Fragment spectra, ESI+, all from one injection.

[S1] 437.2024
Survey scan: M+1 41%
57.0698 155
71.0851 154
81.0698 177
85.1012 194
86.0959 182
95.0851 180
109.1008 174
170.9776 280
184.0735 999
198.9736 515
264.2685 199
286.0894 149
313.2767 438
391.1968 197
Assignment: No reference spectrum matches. Formula: undetermined. Losses from the precursor: CH2O2 to 391.1968. Low-mass fragments fit 109.1008 C8H13+, 95.0851 C7H11+, 85.1012 C6H13+, 81.0698 C6H9+, 71.0851 C5H11+, 57.0698 C4H9+. Elutes at 16.2 min. Energy setting: 32.

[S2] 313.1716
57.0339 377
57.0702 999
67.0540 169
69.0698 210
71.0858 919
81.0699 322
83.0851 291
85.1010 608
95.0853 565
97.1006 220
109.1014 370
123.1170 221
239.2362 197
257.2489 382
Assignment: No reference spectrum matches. Formula: undetermined. Low-mass fragments fit 123.1170 C9H15+, 109.1014 C8H13+, 95.0853 C7H11+, 85.1010 C6H13+, 83.0851 C6H11+, 81.0699 C6H9+, 71.0858 C5H11+, 69.0698 C5H9+, 67.0540 C5H7+, 57.0702 C4H9+, 57.0339 C3H5O+. The spectrum may be mixed. Elutes at 16.2 min. Energy setting: 32.

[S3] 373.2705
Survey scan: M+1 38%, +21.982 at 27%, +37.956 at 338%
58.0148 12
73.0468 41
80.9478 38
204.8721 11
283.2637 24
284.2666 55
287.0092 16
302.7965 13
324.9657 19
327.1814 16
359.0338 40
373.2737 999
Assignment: Reads as siloxane background ion. Elutes at 16.2 min. Energy setting: 32.

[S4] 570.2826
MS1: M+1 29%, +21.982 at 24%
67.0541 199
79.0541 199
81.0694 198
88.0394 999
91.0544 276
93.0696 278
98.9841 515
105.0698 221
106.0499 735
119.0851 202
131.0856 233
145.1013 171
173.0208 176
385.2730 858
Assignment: A weak lead: LPS 22:6, C28H44NO9P, [M+H]+. Elutes at 16.2 min. Energy setting: 32.
Peak assignments: 67.0541 = C5H7+; 79.0541 = C6H7+; 81.0694 = C6H9+; 88.0394 = C3H6NO2+; 91.0544 = C7H7+; 93.0696 = C7H9+; 98.9841 = H4O4P+; 105.0698 = C8H9+; 106.0499 = C3H8NO3+; 119.0851 = C9H11+; 131.0856 = C10H11+; 145.1013 = C11H13+; 173.0208 = C3H10O6P+

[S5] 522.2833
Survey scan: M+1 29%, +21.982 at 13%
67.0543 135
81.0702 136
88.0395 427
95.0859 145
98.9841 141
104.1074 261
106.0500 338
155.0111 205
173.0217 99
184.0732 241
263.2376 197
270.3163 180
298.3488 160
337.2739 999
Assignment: A weak lead: LPS 18:2, C24H44NO9P, [M+H]+. Elutes at 16.2 min. Energy setting: 32.
Peak assignments: 67.0543 = C5H7+; 81.0702 = C6H9+; 88.0395 = C3H6NO2+; 95.0859 = C7H11+; 98.9841 = H4O4P+; 104.1074 = C5H14NO+; 106.0500 = C3H8NO3+; 155.0111 = C3H8O5P+; 173.0217 = C3H10O6P+; 184.0732 = C5H15NO4P+; 263.2376 = C18H31O+; 270.3163 = C18H40N+; 337.2739 = C21H37O3+

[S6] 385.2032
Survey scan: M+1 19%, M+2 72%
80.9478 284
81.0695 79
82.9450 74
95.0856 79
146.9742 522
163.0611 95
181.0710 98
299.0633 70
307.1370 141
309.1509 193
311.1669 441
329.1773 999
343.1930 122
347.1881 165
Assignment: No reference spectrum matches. Formula: undetermined. Losses from the precursor: C2H2O to 343.1930. Low-mass fragments fit 95.0856 C7H11+, 81.0695 C6H9+. Elutes at 16.2 min. Energy setting: 32.

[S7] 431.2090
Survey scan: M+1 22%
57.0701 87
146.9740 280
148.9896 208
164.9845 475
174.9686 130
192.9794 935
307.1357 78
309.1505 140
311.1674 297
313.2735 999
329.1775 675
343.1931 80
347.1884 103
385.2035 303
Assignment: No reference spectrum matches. Formula: undetermined. Losses from the precursor: CH2O2 to 385.2035. Low-mass fragments fit 57.0701 C4H9+. Elutes at 16.2 min. Energy setting: 32.

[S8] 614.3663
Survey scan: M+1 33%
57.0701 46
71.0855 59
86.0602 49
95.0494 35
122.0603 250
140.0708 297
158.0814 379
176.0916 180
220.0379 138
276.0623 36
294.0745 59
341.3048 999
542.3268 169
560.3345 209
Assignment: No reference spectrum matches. Candidate ion formulas, none certain: C33H53NNaO8+ (score 0.24, explains 89%). Losses from the precursor: 3 H2O to 560.3345. Low-mass fragments fit 158.0814 C7H12NO3+, 140.0708 C7H10NO2+, 122.0603 C7H8NO+, 71.0855 C5H11+. Elutes at 16.2 min. Energy setting: 32.

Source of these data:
Organism: Homo sapiens
Acquired on: Thermo Q Exactive HF-X Orbitrap
Birth outcome: Not-live birth
Material: seminal plasma
Clinical group: low semen quality
Sample metadata: chromatography: Reversed phase; Acquity UPLC HSS T3 C18 (100 x 2.1mm, 1.8um); seminal quality: LSQ
Project: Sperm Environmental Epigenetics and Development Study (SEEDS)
